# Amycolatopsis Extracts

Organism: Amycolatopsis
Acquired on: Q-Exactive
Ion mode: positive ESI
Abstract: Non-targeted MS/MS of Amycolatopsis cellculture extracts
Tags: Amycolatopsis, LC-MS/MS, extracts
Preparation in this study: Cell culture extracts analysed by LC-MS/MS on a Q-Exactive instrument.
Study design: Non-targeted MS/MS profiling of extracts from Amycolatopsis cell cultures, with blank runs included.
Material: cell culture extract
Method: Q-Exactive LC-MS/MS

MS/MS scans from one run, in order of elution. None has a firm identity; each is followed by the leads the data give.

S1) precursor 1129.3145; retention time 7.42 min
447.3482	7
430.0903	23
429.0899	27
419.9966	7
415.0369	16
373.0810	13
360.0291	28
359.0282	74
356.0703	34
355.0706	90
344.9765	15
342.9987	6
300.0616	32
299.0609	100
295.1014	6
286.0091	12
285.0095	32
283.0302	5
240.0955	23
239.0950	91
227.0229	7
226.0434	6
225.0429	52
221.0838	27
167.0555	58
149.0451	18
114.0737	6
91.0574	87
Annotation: Likely siloxane background ion. Confidence 0.95.

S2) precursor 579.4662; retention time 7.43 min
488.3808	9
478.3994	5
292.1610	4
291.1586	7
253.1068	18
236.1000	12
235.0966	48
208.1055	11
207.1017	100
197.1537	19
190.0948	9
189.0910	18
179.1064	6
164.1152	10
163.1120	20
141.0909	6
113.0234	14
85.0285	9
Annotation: By mass alone: 163.1120 C11H15O+, 113.0234 C5H5O3+, 85.0285 C4H5O2+.

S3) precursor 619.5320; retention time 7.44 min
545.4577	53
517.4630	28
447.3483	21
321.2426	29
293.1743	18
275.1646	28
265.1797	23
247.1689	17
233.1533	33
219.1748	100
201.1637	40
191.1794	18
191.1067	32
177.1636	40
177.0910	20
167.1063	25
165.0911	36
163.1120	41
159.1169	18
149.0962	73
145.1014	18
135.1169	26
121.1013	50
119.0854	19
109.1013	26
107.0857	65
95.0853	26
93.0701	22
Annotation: By mass alone: 163.1120 C11H15O+, 159.1169 C12H15+, 149.0962 C10H13O+, 145.1014 C11H13+, 135.1169 C10H15+, 121.1013 C9H13+, 119.0854 C9H11+, 109.1013 C8H13+, 107.0857 C8H11+, 95.0853 C7H11+, 93.0701 C7H9+. Candidate ion formulas, none certain: C39H71O5+ (score 0.46, explains 100%).

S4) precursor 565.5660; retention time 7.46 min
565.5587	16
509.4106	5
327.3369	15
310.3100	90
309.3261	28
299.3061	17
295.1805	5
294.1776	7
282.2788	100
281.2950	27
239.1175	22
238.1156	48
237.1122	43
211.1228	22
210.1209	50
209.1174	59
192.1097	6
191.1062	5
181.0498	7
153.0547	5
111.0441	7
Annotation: Tentatively N-[2-(hexadecanoylamino)ethyl]octadecanamide, CCCCCCCCCCCCCCCCCC(=O)NCCNC(=O)CCCCCCCCCCCCCCC or a related isomer (C36H72N2O2, [M+H]+). Confidence 0.55.
Fragment ions: 327.3369: C20H43N2O+; 310.3100: C20H40NO+; 309.3261: C20H41N2+; 299.3061: C18H39N2O+; 282.2788: C18H36NO+; 281.2950: C18H37N2+; 111.0441: C6H7O2+
Ranked candidates for C36H72N2O2 [M+H]+: N-[2-(hexadecanoylamino)ethyl]octadecanamide, CCCCCCCCCCCCCCCCCC(=O)NCCNC(=O)CCCCCCCCCCCCCCC, p=0.55; not listed, p=0.45

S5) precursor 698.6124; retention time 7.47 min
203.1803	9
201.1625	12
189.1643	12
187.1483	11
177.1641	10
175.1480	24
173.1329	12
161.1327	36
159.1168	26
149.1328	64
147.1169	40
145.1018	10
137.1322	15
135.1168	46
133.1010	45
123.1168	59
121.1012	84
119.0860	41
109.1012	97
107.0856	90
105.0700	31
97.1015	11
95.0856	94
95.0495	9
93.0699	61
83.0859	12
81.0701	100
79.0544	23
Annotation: C45H80NO4+; most likely C45H76O4 as [M+NH4]+. No structure assigned. Confidence 0.88.
Fragment ions: 203.1803: C15H23+; 189.1643: C14H21+; 187.1483: C14H19+; 177.1641: C13H21+; 175.1480: C13H19+; 173.1329: C13H17+; 161.1327: C12H17+; 159.1168: C12H15+; 149.1328: C11H17+; 147.1169: C11H15+; 145.1018: C11H13+; 137.1322: C10H17+; 135.1168: C10H15+; 133.1010: C10H13+; 123.1168: C9H15+; 121.1012: C9H13+; 119.0860: C9H11+; 109.1012: C8H13+; 107.0856: C8H11+; 105.0700: C8H9+; 97.1015: C7H13+; 95.0856: C7H11+; 95.0495: C6H7O+; 93.0699: C7H9+; 83.0859: C6H11+; 81.0701: C6H9+; 79.0544: C6H7+

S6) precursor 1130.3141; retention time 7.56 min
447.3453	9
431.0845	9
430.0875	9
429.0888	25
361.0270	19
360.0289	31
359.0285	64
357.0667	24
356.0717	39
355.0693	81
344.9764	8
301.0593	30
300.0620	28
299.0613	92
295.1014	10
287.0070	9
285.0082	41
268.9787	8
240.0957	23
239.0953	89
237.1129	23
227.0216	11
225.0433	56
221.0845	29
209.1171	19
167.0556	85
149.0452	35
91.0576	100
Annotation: Likely siloxane background ion. Confidence 0.95.

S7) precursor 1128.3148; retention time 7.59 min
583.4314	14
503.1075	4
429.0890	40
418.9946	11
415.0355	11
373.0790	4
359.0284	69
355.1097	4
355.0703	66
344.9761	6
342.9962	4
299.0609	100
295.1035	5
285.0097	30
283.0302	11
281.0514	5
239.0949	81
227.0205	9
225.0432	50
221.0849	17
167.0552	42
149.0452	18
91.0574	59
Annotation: Likely siloxane background ion. Confidence 0.95.

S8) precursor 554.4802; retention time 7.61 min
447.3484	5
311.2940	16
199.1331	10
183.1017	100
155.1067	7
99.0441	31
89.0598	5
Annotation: Candidate ion formulas, none certain: C33H64NO5+ (score 0.54, explains 88%). Assuming C33H64NO5+: assigned ions: 311.2940 C20H39O2+, 199.1331 C11H19O3+, 183.1017 C10H15O3+, 155.1067 C9H15O2+, 99.0441 C5H7O2+.

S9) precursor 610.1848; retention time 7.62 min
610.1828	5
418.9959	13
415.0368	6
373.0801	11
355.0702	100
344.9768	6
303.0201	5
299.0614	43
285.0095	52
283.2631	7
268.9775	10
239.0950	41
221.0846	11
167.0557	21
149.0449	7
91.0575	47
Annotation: Likely siloxane background ion. Confidence 0.95.

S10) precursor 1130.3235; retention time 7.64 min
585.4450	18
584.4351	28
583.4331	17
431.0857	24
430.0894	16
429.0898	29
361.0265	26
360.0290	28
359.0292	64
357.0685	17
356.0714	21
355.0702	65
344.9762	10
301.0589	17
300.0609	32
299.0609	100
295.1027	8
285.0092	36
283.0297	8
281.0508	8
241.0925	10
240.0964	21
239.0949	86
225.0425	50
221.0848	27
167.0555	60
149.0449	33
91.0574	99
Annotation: Likely siloxane background ion. Confidence 0.95.

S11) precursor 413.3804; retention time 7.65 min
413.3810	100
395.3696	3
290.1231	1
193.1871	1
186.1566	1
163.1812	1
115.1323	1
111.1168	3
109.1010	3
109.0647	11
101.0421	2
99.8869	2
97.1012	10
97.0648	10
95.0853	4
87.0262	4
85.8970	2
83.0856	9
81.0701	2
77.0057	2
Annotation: Best ion formula, uncertain: C26H53OS+. A better scan would help confirm this. Confidence 0.82.
Fragment ions: 413.3810: C26H53OS+ precursor; 395.3696: C26H51S+ (H2O lost); 111.1168: C8H15+; 109.1010: C8H13+; 101.0421: C5H9S+; 97.1012: C7H13+; 97.0648: C6H9O+; 95.0853: C7H11+; 87.0262: C4H7S+; 83.0856: C6H11+; 81.0701: C6H9+; 77.0057: C2H5OS+

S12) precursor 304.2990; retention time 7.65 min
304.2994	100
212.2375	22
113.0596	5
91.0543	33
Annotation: Tentatively Benzododecinium, CCCCCCCCCCCC[N+](C)(C)Cc1ccccc1 or a related isomer (C21H38N, [M]+). Confidence 0.66.
Fragment ions: 304.2994: C21H38N+ precursor; 212.2375: C14H30N+ (C7H8 lost); 91.0543: C7H7+
Ranked candidates for C21H38N [M]+: Benzododecinium, CCCCCCCCCCCC[N+](C)(C)Cc1ccccc1, p=0.66; not listed, p=0.34

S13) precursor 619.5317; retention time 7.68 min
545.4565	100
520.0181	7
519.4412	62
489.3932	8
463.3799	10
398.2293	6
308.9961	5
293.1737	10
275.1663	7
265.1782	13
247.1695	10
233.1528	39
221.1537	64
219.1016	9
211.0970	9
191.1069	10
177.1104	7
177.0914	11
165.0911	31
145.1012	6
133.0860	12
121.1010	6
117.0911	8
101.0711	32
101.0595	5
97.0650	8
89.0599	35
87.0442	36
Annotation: Best ion formula, uncertain: C39H71O5+. Confidence 0.82.
Fragment ions: 545.4565: C35H61O4+ (C4H10O lost); 519.4412: C33H59O4+; 489.3932: C31H53O4+; 463.3799: C29H51O4+; 293.1737: C17H25O4+; 247.1695: C16H23O2+; 233.1528: C15H21O2+; 221.1537: C14H21O2+; 219.1016: C13H15O3+; 211.0970: C11H15O4+; 191.1069: C12H15O2+; 177.0914: C11H13O2+; 165.0911: C10H13O2+; 145.1012: C11H13+; 121.1010: C9H13+; 117.0911: C6H13O2+; 101.0595: C5H9O2+; 97.0650: C6H9O+; 87.0442: C4H7O2+

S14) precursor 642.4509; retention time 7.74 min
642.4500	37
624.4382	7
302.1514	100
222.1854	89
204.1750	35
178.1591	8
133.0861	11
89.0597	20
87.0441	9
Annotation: By mass alone: 133.0861 C6H13O3+, 89.0597 C4H9O2+, 87.0441 C4H7O2+.

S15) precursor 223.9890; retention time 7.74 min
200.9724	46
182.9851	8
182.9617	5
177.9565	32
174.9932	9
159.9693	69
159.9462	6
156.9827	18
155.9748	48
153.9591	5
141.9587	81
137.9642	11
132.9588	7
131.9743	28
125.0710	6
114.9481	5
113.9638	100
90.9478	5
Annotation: Likely inorganic or metal-containing ion. Confidence 0.80.
